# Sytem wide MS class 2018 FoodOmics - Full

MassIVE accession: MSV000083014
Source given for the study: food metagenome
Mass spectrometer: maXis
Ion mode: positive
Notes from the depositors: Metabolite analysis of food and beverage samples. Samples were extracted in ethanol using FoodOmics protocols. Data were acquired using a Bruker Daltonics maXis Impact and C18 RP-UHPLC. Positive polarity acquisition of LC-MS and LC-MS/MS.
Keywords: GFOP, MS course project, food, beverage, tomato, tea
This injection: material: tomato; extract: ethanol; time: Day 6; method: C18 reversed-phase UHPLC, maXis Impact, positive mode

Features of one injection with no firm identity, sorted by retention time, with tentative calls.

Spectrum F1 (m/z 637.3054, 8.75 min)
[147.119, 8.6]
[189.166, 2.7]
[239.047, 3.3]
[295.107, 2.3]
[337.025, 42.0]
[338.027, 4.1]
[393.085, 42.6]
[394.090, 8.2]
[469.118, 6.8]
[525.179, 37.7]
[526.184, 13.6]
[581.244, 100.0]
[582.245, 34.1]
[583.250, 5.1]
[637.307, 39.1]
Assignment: Best ion formula, uncertain: C33H51O8P2+.
Fragment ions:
m/z 637.307 C33H51O8P2+ precursor
m/z 581.244 C29H43O8P2+
m/z 469.118 C21H27O8P2+
m/z 147.119 C11H15+
Candidates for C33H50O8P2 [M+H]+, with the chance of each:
CC(C)(C)c1ccc(OP2(=O)OCC3(CO2)COP(=O)(Oc2ccc(C(C)(C)C)cc2C(C)(C)C)OC3)c(C(C)(C)C)c1, p=47%
other, p=53%

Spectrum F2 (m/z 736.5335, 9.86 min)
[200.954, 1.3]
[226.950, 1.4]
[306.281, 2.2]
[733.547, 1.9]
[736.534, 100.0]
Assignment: Best ion formula, uncertain: C40H75NNaO9+. This scan alone may not settle the call.
Fragment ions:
m/z 736.534 C40H75NNaO9+ precursor
m/z 306.281 C20H36NO+
m/z 200.954 C3NNaO8+•

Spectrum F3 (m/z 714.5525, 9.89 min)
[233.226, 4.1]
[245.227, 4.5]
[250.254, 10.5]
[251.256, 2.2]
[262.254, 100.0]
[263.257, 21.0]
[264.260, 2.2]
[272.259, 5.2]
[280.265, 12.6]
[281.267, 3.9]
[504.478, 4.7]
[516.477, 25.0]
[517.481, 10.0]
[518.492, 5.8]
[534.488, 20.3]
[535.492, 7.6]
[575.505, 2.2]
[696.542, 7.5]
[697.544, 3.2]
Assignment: Tentatively the lipid HexCer 34:2;O3 (C40H75NO9, [M+H]+).
Fragment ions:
m/z 696.542 C40H74NO8+
m/z 504.478 C33H62NO2+
m/z 280.265 C18H34NO+
m/z 272.259 C16H34NO2+
m/z 262.254 C18H32N+
m/z 250.254 C17H32N+
m/z 245.227 C18H29+

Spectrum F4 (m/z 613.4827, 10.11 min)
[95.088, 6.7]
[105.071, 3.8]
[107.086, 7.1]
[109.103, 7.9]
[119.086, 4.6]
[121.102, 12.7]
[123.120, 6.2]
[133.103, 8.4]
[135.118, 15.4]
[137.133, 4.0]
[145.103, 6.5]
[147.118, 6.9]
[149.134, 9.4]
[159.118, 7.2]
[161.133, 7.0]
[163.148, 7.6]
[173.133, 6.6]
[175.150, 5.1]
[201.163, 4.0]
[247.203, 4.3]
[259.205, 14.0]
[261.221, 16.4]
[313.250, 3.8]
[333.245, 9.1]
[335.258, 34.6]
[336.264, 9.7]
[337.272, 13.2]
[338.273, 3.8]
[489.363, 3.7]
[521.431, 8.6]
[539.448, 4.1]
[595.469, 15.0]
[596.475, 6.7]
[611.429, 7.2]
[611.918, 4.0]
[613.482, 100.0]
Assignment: Small ions: 173.133 C13H17+, 161.133 C12H17+, 159.118 C12H15+, 149.134 C11H17+, 147.118 C11H15+, 137.133 C10H17+, 135.118 C10H15+, 133.103 C10H13+, 121.102 C9H13+, 119.086 C9H11+, 109.103 C8H13+, 107.086 C8H11+, 105.071 C8H9+.

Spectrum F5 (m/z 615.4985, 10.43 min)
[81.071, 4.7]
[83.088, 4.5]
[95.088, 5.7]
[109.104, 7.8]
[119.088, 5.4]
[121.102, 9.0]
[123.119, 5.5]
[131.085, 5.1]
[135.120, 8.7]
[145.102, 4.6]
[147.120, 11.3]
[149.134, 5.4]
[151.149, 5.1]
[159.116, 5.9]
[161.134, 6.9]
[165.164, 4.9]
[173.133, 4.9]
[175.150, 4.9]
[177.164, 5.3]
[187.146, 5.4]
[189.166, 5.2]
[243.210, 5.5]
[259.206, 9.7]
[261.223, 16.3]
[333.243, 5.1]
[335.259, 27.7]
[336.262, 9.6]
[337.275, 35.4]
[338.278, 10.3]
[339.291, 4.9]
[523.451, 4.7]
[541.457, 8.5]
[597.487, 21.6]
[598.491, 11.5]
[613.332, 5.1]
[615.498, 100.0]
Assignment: Small ions: 173.133 C13H17+, 161.134 C12H17+, 151.149 C11H19+, 149.134 C11H17+, 145.102 C11H13+, 123.119 C9H15+, 121.102 C9H13+.

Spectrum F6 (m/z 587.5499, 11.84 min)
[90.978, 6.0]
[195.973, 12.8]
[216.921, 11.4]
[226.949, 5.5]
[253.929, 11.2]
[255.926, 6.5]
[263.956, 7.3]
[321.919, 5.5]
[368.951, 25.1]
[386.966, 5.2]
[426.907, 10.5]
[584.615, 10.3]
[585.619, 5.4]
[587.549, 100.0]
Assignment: Reads as inorganic or metal-containing ion.

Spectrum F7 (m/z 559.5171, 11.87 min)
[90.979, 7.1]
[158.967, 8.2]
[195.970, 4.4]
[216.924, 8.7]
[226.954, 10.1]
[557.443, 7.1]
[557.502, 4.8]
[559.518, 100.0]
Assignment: The ion is C34H68N2NaO2+. Another ion of the same compound would help confirm this.

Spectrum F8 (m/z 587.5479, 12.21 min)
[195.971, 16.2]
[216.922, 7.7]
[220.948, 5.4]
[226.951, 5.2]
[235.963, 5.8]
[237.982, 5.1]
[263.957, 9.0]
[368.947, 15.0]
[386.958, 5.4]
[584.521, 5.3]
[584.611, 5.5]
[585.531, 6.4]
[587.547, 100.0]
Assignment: Reads as inorganic or metal-containing ion.

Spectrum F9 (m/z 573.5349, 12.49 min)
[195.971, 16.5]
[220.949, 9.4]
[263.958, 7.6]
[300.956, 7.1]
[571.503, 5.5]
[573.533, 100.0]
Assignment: Reads as inorganic or metal-containing ion.

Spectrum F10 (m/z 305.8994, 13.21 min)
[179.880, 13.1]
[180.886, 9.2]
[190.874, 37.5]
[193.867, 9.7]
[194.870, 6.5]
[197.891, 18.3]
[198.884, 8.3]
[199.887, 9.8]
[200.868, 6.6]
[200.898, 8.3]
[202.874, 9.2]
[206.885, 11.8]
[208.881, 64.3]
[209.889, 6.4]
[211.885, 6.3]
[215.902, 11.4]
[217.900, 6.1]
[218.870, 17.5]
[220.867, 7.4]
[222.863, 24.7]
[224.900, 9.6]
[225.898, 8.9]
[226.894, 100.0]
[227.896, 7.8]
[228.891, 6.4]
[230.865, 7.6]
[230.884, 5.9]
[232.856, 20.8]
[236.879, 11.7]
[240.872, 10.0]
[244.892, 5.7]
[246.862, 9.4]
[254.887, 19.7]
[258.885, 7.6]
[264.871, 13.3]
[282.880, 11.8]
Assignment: Reads as inorganic or metal-containing ion.

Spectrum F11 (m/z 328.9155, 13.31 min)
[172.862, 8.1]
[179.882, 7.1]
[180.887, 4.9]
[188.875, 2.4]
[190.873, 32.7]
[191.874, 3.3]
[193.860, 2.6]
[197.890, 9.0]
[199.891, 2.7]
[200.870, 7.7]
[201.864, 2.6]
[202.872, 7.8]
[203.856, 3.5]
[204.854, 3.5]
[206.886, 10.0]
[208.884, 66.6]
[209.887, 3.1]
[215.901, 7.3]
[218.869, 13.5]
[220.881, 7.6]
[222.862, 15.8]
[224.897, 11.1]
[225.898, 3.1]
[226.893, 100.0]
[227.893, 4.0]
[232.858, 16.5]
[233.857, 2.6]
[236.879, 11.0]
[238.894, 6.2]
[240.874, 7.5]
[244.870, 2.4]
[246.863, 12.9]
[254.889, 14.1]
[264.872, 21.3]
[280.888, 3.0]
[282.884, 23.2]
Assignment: Reads as inorganic or metal-containing ion.
